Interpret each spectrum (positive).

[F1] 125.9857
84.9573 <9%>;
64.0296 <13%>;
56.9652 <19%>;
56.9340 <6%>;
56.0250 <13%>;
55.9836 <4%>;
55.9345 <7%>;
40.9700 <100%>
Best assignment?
Reads as inorganic or metal-containing ion. Estimated probability 0.80. Eluted at 2.6 min.

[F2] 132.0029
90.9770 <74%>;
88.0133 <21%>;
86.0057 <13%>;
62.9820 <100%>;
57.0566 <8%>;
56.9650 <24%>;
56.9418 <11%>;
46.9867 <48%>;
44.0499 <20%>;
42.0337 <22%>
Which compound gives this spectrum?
Reads as salt cluster ion (C3H4NO2Na2+). Estimated probability 0.97. Eluted at 3.0 min.

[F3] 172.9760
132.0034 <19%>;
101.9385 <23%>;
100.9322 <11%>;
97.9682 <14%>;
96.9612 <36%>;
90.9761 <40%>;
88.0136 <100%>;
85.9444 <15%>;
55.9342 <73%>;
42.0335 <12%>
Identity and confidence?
Reads as inorganic or metal-containing ion. Estimated probability 0.80. Eluted at 2.6 min.

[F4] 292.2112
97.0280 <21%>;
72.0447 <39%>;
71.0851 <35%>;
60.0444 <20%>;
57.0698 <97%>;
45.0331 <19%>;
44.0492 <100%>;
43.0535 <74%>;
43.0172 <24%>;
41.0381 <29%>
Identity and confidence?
Likely formula C14H29NO5 ([M+H]+, ion C14H30NO5+). Estimated probability 0.87. Eluted at 3.0 min.
Assigned peaks: m/z 41.0381 C3H5+; m/z 43.0172 C2H3O+; m/z 43.0535 C3H7+; m/z 44.0492 C2H6N+; m/z 45.0331 C2H5O+; m/z 57.0698 C4H9+; m/z 60.0444 C2H6NO+; m/z 71.0851 C5H11+; m/z 72.0447 C3H6NO+; m/z 97.0280 C5H5O2+

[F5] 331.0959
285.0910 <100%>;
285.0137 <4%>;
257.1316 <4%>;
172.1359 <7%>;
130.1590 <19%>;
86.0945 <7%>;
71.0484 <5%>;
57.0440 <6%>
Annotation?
Neutral losses: CH2O2 to 285.0910. By mass alone: 130.1590 C8H20N+, 57.0440 C2H5N2+. Formula: undetermined. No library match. Eluted at 3.0 min.

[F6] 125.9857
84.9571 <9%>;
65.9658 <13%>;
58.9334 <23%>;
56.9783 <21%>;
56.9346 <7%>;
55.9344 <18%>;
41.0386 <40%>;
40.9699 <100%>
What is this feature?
Neutral losses: C2H4O2 to 65.9658. Formula: undetermined. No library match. Eluted at 3.0 min.

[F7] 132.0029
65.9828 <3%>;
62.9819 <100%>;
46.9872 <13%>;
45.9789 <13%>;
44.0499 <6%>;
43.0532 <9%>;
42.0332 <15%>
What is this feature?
Reads as inorganic or metal-containing ion. Estimated probability 0.80. Eluted at 3.0 min.

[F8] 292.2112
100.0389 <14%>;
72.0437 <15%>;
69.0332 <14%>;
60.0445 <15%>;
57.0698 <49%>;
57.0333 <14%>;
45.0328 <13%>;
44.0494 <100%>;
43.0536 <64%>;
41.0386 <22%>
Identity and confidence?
Likely formula C14H29NO5 ([M+H]+, ion C14H30NO5+). Estimated probability 0.89. Eluted at 2.9 min.
Assigned peaks: m/z 41.0386 C3H5+; m/z 43.0536 C3H7+; m/z 44.0494 C2H6N+; m/z 45.0328 C2H5O+; m/z 57.0333 C3H5O+; m/z 57.0698 C4H9+; m/z 60.0445 C2H6NO+; m/z 69.0332 C4H5O+; m/z 72.0437 C3H6NO+; m/z 100.0389 C4H6NO2+

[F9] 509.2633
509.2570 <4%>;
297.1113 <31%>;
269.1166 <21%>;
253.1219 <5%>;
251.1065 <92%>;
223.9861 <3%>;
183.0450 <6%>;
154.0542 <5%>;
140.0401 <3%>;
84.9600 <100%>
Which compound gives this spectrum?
Tentative composition C29H37N2O6+. This scan alone may not settle the call. Estimated probability 0.64. Eluted at 2.7 min.
Assigned peaks: m/z 183.0450 C12H7O2+; m/z 251.1065 C17H15O2+; m/z 253.1219 C17H17O2+; m/z 269.1166 C17H17O3+; m/z 297.1113 C18H17O4+

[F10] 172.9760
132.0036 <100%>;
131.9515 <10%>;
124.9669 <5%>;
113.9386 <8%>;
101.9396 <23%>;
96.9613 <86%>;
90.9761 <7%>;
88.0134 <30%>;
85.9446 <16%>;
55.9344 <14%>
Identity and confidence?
Reads as inorganic or metal-containing ion. Estimated probability 0.80. Eluted at 2.6 min.

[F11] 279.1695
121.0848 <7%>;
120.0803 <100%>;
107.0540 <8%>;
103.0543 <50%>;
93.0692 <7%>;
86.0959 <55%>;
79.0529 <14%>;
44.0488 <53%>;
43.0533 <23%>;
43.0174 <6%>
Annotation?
Tentatively H-Leu-Phe-OH, CC(C)CC(N)C(=O)NC(Cc1ccccc1)C(=O)O or a related isomer (C15H22N2O3, [M+H]+). Class: Carboxylic acids and derivatives. Estimated probability 0.59. Eluted at 2.6 min.
Ranked candidates for C15H22N2O3 [M+H]+: 0.59 H-Leu-Phe-OH, CC(C)CC(N)C(=O)NC(Cc1ccccc1)C(=O)O; 0.41 other
Assigned peaks: m/z 43.0174 C2H3O+; m/z 43.0533 C3H7+; m/z 44.0488 C2H6N+; m/z 86.0959 C5H12N+; m/z 93.0692 C7H9+; m/z 103.0543 C8H7+; m/z 120.0803 C8H10N+

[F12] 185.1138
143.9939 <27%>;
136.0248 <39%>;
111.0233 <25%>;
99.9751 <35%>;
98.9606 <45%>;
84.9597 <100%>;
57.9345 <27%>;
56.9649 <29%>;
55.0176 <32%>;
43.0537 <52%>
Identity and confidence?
Reads as inorganic or metal-containing ion. This scan alone may not settle the call. Estimated probability 0.75. Eluted at 2.9 min.

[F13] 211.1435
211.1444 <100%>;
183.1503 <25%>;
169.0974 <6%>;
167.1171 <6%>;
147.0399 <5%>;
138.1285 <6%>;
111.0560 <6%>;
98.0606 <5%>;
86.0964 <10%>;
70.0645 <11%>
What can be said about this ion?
Composition C11H19N2O2+; not identified further. Eluted at 2.6 min.

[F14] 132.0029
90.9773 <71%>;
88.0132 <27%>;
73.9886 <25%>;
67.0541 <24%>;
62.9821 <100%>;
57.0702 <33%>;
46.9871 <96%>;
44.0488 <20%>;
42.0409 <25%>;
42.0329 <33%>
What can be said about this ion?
Reads as salt cluster ion (C3H4NO2Na2+). Estimated probability 0.97. Eluted at 3.0 min.

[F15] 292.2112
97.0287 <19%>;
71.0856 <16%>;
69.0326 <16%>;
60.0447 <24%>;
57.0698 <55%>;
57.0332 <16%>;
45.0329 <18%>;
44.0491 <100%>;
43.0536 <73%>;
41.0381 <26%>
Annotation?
Likely formula C14H29NO5 ([M+H]+, ion C14H30NO5+). Estimated probability 0.89. Eluted at 3.0 min.
Assigned peaks: m/z 41.0381 C3H5+; m/z 43.0536 C3H7+; m/z 44.0491 C2H6N+; m/z 45.0329 C2H5O+; m/z 57.0332 C3H5O+; m/z 57.0698 C4H9+; m/z 60.0447 C2H6NO+; m/z 69.0326 C4H5O+; m/z 71.0856 C5H11+; m/z 97.0287 C5H5O2+

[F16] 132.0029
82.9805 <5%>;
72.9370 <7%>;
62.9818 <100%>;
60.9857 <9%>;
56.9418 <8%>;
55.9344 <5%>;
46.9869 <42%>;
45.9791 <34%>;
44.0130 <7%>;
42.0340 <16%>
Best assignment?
Reads as inorganic or metal-containing ion. Estimated probability 0.80. Eluted at 3.0 min.

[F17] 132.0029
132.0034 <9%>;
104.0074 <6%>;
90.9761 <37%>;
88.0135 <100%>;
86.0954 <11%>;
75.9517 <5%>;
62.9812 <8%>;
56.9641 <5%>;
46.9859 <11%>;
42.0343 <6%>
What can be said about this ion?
Reads as inorganic or metal-containing ion. This scan alone may not settle the call. Estimated probability 0.78. Eluted at 2.6 min.

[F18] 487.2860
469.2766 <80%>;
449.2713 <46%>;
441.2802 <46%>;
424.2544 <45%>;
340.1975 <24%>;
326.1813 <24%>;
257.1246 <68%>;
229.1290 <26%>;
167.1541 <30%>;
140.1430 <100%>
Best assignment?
Neutral losses: H2O to 469.2766, CH2O2 to 441.2802. By mass alone: 167.1541 C10H19N2+, 140.1430 C9H18N+. Candidate ion formulas, none certain: C21H39N6O7+, score 0.36. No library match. Eluted at 2.8 min.

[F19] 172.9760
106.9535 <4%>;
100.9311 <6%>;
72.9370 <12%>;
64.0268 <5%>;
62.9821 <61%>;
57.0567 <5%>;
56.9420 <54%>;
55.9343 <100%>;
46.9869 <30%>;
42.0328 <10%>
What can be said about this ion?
Reads as inorganic or metal-containing ion. Estimated probability 0.80. Eluted at 2.6 min.

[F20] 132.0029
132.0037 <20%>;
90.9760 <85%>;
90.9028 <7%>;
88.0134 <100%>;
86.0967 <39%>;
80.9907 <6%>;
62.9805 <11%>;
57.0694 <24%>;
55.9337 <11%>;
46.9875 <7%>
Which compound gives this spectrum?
Reads as salt cluster ion (C3H4NO2Na2+). This scan alone may not settle the call. Estimated probability 0.95. Eluted at 3.0 min.

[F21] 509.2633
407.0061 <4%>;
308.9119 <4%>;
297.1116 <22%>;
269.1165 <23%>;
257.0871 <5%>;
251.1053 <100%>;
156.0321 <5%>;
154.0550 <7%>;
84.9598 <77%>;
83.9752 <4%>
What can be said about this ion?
Tentative composition C29H37N2O6+. This scan alone may not settle the call. Estimated probability 0.69. Eluted at 2.8 min.
Assigned peaks: m/z 251.1053 C17H15O2+; m/z 269.1165 C17H17O3+; m/z 297.1116 C18H17O4+

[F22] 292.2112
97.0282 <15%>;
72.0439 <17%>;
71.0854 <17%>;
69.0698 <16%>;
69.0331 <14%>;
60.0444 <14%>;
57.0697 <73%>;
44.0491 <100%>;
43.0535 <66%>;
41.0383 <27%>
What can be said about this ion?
Likely formula C14H29NO5 ([M+H]+, ion C14H30NO5+). Estimated probability 0.89. Eluted at 2.9 min.
Assigned peaks: m/z 41.0383 C3H5+; m/z 43.0535 C3H7+; m/z 44.0491 C2H6N+; m/z 57.0697 C4H9+; m/z 60.0444 C2H6NO+; m/z 69.0331 C4H5O+; m/z 69.0698 C5H9+; m/z 71.0854 C5H11+; m/z 72.0439 C3H6NO+; m/z 97.0282 C5H5O2+

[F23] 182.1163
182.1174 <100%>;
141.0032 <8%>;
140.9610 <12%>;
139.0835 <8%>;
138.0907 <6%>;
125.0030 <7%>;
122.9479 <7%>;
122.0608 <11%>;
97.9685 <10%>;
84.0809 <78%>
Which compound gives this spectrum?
Likely formula C10H15NO2 ([M+H]+, ion C10H16NO2+). Estimated probability 0.81. Eluted at 2.6 min.
Assigned peaks: m/z 84.0809 C5H10N+ loss of C5H6O2; m/z 122.0608 C7H8NO+ loss of C3H8O; m/z 138.0907 C8H12NO+ loss of C2H4O; m/z 182.1174 C10H16NO2+ (precursor)

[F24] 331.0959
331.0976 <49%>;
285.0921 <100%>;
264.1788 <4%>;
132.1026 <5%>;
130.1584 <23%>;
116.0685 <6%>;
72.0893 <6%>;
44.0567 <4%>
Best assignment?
Neutral losses: CH2O2 to 285.0921. By mass alone: 130.1584 C8H20N+. Formula: undetermined. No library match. Eluted at 3.0 min.

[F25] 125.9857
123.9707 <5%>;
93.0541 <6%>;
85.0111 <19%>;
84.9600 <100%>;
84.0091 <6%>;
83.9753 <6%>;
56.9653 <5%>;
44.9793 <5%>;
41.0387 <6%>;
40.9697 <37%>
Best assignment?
Reads as inorganic or metal-containing ion. Estimated probability 0.80. Eluted at 2.6 min.

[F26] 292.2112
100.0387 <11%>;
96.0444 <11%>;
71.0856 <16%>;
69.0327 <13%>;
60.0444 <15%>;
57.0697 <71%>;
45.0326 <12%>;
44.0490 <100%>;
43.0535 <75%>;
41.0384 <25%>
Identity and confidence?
Likely formula C14H29NO5 ([M+H]+, ion C14H30NO5+). Estimated probability 0.89. Eluted at 2.9 min.
Assigned peaks: m/z 41.0384 C3H5+; m/z 43.0535 C3H7+; m/z 44.0490 C2H6N+; m/z 45.0326 C2H5O+; m/z 57.0697 C4H9+; m/z 60.0444 C2H6NO+; m/z 69.0327 C4H5O+; m/z 71.0856 C5H11+; m/z 96.0444 C5H6NO+; m/z 100.0387 C4H6NO2+

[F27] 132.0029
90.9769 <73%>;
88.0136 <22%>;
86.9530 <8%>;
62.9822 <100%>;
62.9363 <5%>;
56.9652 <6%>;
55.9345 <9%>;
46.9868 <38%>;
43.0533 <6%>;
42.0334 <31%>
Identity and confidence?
Reads as inorganic or metal-containing ion. Estimated probability 0.80. Eluted at 2.6 min.

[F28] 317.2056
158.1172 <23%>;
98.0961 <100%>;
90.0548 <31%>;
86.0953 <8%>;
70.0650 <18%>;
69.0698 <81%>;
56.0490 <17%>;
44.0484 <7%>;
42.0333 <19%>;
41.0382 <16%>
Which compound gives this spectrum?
Tentative composition C15H29N2O5+. Estimated probability 0.51. Eluted at 2.6 min.
Assigned peaks: m/z 41.0382 C3H5+; m/z 42.0333 C2H4N+; m/z 44.0484 C2H6N+; m/z 56.0490 C3H6N+; m/z 69.0698 C5H9+; m/z 70.0650 C4H8N+; m/z 86.0953 C5H12N+; m/z 90.0548 C3H8NO2+; m/z 98.0961 C6H12N+; m/z 158.1172 C8H16NO2+

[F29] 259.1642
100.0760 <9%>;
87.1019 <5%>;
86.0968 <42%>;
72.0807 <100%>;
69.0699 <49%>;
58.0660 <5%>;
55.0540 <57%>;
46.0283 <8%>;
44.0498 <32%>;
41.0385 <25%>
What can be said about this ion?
Likely formula C12H22N2O4 ([M+H]+, ion C12H23N2O4+). Class: Carboxylic acids and derivatives. Estimated probability 0.84. Eluted at 2.6 min.
Ranked candidates for C12H22N2O4 [M+H]+: 0.19 CC(C)C(COC(=O)C(NC=O)C(C)C)NC=O; 0.05 (1-formamido-2-methylpropyl) 3-formamido-4-methylpentanoate, CC(C)C(CC(=O)OC(NC=O)C(C)C)NC=O; 0.76 other
Assigned peaks: m/z 41.0385 C3H5+; m/z 44.0498 C2H6N+; m/z 46.0283 CH4NO+; m/z 55.0540 C4H7+; m/z 58.0660 C3H8N+; m/z 69.0699 C5H9+; m/z 72.0807 C4H10N+; m/z 86.0968 C5H12N+; m/z 100.0760 C5H10NO+

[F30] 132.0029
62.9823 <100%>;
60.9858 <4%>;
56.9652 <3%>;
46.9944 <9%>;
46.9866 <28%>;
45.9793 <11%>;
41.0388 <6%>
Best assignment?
Reads as inorganic or metal-containing ion. Estimated probability 0.80. Eluted at 2.6 min.

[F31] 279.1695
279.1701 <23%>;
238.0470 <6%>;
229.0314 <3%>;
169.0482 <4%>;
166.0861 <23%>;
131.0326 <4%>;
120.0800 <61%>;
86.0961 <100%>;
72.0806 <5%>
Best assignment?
Tentatively H-Leu-Phe-OH, CC(C)CC(N)C(=O)NC(Cc1ccccc1)C(=O)O or a related isomer (C15H22N2O3, [M+H]+). Class: Carboxylic acids and derivatives. Estimated probability 0.52. Eluted at 2.6 min.
Ranked candidates for C15H22N2O3 [M+H]+: 0.52 H-Leu-Phe-OH, CC(C)CC(N)C(=O)NC(Cc1ccccc1)C(=O)O; 0.06 H-Ile-Phe, CCC(C)C(N)C(=O)NC(Cc1ccccc1)C(=O)O; 0.42 other
Assigned peaks: m/z 72.0806 C4H10N+; m/z 86.0961 C5H12N+; m/z 120.0800 C8H10N+; m/z 166.0861 C9H12NO2+; m/z 279.1701 C15H23N2O3+ (precursor)

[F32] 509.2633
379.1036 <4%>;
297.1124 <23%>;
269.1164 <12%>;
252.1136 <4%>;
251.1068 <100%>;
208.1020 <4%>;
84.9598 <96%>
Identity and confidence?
Tentative composition C29H37N2O6+. This scan alone may not settle the call. Estimated probability 0.68. Eluted at 2.8 min.
Assigned peaks: m/z 251.1068 C17H15O2+; m/z 269.1164 C17H17O3+; m/z 297.1124 C18H17O4+

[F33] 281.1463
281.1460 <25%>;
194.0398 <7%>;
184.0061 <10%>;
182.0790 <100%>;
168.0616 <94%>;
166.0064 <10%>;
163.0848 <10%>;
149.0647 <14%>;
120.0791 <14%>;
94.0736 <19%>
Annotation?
Tentative composition C12H22N2NaO4+. This scan alone may not settle the call. Eluted at 2.6 min.

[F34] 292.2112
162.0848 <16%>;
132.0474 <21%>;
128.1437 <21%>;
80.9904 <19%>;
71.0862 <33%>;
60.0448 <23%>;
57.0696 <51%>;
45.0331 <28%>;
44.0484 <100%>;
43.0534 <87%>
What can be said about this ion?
Likely formula C14H29NO5 ([M+H]+, ion C14H30NO5+). Class: Organooxygen compounds. This scan alone may not settle the call. Estimated probability 0.93. Eluted at 3.0 min.
Assigned peaks: m/z 43.0534 C3H7+; m/z 44.0484 C2H6N+; m/z 45.0331 C2H5O+; m/z 57.0696 C4H9+; m/z 60.0448 C2H6NO+; m/z 71.0862 C5H11+; m/z 128.1437 C8H18N+

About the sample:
Instrument: 6540 Q-TOF LC/MS
Run type: blank
Data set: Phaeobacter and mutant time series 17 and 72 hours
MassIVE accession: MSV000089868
